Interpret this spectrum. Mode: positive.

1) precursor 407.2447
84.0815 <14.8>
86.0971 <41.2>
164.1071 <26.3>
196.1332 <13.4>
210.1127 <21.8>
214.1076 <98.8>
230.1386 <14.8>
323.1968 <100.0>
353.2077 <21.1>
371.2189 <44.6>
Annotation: Small ions: 86.0971 C5H12N+, 84.0815 C5H10N+. Commonly read as 86.0971 (leucine or isoleucine immonium), though other structures fit. Observed at 4.4 min.

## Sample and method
Organism: Mus musculus
Acquired on: Q Exactive
Preparation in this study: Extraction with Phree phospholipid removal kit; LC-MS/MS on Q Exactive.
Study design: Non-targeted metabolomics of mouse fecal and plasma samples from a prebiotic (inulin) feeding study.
Material: feces
Treatment: inulin prebiotic
Extract: Phree phospholipid removal kit
Dataset: Plasma and Fecal Samples
